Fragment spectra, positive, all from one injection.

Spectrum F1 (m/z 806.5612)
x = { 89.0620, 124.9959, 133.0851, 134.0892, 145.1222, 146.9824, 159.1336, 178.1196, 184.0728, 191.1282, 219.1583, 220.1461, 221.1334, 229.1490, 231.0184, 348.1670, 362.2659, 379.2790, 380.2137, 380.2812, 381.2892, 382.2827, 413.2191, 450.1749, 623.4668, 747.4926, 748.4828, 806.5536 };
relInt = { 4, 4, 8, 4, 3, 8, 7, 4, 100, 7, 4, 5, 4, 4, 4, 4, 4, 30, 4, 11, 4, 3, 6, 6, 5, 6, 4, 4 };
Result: Probably PC 38:6, C46H80NO8P, as [M+H]+. RT 8.4 min.
Fragment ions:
- 184.0728 = C5H15NO4P+
- 191.1282 = C9H19O4+
- 747.4926 = C43H72O8P+ (loss of C3H9N)

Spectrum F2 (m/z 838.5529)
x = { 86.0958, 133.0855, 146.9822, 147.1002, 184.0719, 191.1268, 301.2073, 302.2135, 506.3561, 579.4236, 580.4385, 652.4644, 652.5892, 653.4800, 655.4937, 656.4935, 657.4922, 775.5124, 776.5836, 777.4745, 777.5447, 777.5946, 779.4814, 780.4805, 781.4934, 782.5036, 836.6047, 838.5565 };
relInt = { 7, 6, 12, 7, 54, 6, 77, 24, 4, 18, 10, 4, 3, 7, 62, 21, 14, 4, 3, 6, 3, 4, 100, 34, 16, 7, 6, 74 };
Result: Tentatively the lipid PC 36:3;O2 (C44H82NO10P, [M+Na]+). RT 8.8 min.
Fragment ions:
- 86.0958 = C5H12N+
- 146.9822 = C2H5NaO4P+
- 191.1268 = C9H19O4+
- 653.4800 = C41H65O6+
- 779.4814 = C41H73NaO10P+ (loss of C3H9N)
- 780.4805 = C40H72NNaO10P+ (loss of C4H10)
- 781.4934 = C41H75NaO10P+ (loss of C3H7N)
- 838.5565 = precursor

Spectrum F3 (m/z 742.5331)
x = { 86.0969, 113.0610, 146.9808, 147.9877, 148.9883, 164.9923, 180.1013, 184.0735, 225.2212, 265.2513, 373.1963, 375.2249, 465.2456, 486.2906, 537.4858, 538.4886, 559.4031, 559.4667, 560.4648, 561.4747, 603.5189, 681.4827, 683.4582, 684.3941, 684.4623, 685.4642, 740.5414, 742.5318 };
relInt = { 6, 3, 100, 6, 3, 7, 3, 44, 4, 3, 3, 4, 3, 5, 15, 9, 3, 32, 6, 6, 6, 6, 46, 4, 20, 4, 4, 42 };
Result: Probably PC 31:0, C39H78NO8P, as [M+Na]+. RT 8.8 min.
Fragment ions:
- 86.0969 = C5H12N+
- 146.9808 = C2H5NaO4P+
- 164.9923 = C2H7NaO5P+
- 559.4667 = C34H64NaO4+
- 560.4648 = C33H63NNaO4+
- 681.4827 = C37H71NaO7P+ (loss of C2H7NO)
- 683.4582 = C36H69NaO8P+ (loss of C3H9N)
- 742.5318 = precursor

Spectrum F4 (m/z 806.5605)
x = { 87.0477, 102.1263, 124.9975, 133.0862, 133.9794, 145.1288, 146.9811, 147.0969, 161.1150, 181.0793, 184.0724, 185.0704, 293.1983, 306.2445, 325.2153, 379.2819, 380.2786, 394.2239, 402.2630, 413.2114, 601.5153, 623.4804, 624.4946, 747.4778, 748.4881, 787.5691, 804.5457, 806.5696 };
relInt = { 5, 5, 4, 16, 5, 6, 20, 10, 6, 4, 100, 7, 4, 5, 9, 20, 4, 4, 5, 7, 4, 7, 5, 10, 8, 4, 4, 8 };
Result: Likely formula C46H80NO8P ([M+H]+, ion C46H81NO8P+). Class: Glycerophospholipids. RT 8.4 min.
Fragment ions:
- 184.0724 = C5H15NO4P+
- 325.2153 = C22H29O2+
- 379.2819 = C23H39O4+
- 380.2786 = C22H38NO4+
- 413.2114 = C28H29O3+
- 601.5153 = C39H69O4+
- 748.4881 = C42H71NO8P+ (loss of C4H10)
- 806.5696 = precursor

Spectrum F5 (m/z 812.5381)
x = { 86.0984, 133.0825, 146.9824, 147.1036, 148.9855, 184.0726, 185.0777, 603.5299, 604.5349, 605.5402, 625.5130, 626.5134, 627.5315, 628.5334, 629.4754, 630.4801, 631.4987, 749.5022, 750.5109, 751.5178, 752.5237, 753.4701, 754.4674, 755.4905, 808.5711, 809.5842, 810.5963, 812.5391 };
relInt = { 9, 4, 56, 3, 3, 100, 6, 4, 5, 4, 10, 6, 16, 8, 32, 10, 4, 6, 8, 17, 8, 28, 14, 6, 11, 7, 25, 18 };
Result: Tentatively the lipid PC 36:5;O2 (C44H78NO10P, [M+H]+). A better scan would help confirm this. RT 8.9 min.
Fragment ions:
- 184.0726 = C5H15NO4P+
- 603.5299 = C39H71O4+
- 627.5315 = C41H71O4+
- 753.4701 = C41H70O10P+ (loss of C3H9N)
- 754.4674 = C40H69NO10P+ (loss of C4H10)
- 812.5391 = precursor

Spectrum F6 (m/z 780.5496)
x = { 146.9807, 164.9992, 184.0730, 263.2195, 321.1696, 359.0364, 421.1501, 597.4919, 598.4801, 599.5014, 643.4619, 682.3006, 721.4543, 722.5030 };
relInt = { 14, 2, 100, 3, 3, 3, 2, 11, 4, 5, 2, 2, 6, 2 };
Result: Ion formula probably C42H80NNaO8P+. Class: Glycerophospholipids. RT 8.1 min.
Fragment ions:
- 146.9807 = C2H5NaO4P+

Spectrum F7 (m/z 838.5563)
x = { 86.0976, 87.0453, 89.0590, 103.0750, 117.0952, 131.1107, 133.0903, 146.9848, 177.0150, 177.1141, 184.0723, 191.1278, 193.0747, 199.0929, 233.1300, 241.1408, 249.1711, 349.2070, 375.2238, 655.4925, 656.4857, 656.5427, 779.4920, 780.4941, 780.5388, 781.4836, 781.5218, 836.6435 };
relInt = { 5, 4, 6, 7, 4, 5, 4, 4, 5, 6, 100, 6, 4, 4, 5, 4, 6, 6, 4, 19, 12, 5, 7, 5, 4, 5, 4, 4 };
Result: Ion formula probably C46H81NO10P+. Class: Glycerophospholipids. RT 8.4 min.
Fragment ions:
- 103.0750 = C5H11O2+
- 146.9848 = C4H4O4P+
- 177.0150 = C2H10O7P+
- 184.0723 = C5H15NO4P+
- 191.1278 = C9H19O4+
- 233.1300 = C11H22O3P+
- 656.5427 = C38H74NO7+

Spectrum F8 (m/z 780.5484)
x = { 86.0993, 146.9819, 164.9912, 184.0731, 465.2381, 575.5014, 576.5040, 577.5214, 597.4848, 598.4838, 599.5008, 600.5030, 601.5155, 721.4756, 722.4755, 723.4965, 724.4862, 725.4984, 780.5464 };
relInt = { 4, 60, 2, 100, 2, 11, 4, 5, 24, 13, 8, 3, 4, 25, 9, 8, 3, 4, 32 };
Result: Ion formula probably C42H80NNaO8P+. Class: Glycerophospholipids. RT 8.8 min.
Fragment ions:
- 146.9819 = C2H5NaO4P+
- 721.4756 = C39H71NaO8P+ (loss of C3H9N)
- 722.4755 = C38H70NNaO8P+ (loss of C4H10)
- 780.5464 = precursor

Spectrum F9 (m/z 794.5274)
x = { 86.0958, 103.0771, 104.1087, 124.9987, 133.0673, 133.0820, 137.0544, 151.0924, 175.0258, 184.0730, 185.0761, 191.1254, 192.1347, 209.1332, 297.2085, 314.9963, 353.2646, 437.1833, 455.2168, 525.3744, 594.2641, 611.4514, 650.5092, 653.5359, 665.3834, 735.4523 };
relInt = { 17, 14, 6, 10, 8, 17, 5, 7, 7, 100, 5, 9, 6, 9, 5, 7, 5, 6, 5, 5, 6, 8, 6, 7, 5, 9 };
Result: Likely formula C44H76NO9P ([M+H]+, ion C44H77NO9P+). Class: Glycerophospholipids. RT 8.5 min.
Fragment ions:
- 86.0958 = C5H12N+
- 124.9987 = C2H6O4P+
- 184.0730 = C5H15NO4P+
- 209.1332 = C16H17+
- 455.2168 = C23H36O7P+
- 665.3834 = C36H58O9P+

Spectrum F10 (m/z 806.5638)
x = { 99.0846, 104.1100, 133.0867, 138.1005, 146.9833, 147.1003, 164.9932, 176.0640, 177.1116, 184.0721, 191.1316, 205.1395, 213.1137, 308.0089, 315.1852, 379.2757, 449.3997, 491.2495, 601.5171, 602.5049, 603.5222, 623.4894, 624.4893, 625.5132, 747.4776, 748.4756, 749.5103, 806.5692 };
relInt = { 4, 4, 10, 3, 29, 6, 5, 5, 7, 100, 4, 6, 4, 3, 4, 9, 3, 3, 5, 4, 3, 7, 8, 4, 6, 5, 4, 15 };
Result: Probably PC 38:6, C46H80NO8P, as [M+H]+. RT 8.5 min.
Fragment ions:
- 146.9833 = C4H4O4P+
- 147.1003 = C7H15O3+
- 184.0721 = C5H15NO4P+
- 601.5171 = C39H69O4+
- 806.5692 = precursor

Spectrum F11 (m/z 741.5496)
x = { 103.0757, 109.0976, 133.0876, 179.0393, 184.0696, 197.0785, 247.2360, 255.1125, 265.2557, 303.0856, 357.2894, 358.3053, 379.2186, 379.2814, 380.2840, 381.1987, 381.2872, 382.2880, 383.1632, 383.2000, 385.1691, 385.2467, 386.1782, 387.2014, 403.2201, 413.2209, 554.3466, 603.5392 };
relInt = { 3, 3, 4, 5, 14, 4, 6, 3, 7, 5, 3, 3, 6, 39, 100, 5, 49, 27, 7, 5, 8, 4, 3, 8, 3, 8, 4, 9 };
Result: Tentative formulas, best first: C41H78N2O7P+ 0.34. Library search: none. RT 8.4 min.

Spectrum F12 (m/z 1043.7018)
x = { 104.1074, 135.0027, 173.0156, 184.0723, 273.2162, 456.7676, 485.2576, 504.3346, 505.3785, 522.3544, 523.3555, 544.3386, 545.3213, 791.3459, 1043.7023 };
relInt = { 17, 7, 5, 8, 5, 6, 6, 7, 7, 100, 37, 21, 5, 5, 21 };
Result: Ion formula C52H105N2O14P2+; adduct and structure open. Much of the strong signal is not assigned to this ion. RT 6.8 min.

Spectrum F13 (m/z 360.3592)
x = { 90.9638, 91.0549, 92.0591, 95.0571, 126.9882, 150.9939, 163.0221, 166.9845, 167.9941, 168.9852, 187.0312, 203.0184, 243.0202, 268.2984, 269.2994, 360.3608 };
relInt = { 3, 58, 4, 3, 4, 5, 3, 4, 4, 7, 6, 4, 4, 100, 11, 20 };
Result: Tentative formulas, best first: C25H46N+ 0.59. If C25H46N+: assigned ions: 268.2984 C18H38N+, 91.0549 C7H7+. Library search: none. RT 8.1 min.

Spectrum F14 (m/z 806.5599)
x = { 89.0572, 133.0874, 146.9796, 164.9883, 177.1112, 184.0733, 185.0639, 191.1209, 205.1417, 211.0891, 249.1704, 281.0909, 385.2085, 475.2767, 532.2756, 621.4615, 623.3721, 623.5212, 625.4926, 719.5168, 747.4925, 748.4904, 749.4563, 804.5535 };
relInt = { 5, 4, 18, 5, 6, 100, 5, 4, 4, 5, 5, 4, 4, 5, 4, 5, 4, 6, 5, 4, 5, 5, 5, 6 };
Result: Tentatively the lipid PC 38:6 (C46H80NO8P, [M+H]+). A better scan would help confirm this. RT 8.2 min.
Fragment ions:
- 184.0733 = C5H15NO4P+
- 249.1704 = C12H25O5+
- 621.4615 = C37H66O5P+
- 623.3721 = C34H56O8P+
- 747.4925 = C43H72O8P+ (loss of C3H9N)
- 748.4904 = C42H71NO8P+ (loss of C4H10)

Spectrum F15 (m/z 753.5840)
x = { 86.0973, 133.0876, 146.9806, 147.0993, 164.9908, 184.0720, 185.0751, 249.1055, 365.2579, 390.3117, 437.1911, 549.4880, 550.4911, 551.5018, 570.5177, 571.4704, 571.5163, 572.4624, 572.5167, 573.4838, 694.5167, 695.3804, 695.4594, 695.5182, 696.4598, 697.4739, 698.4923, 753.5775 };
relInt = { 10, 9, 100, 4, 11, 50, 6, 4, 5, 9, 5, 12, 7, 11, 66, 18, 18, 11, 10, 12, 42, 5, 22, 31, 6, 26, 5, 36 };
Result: Tentatively the lipid SM 36:1;O2 (C41H83N2O6P, [M+Na]+). RT 8.8 min.
Fragment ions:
- 694.5167 = C38H74NNaO6P+ (loss of C3H9N)
- 753.5775 = precursor

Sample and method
Sample origin: Mus musculus
Acquired on: maXis 4G
Extract: methanol-water (7:3)
Material: gallbladder
Treatment: vehicle
Data set: Bile acids gavage experiment
Tags: bile acids, mice
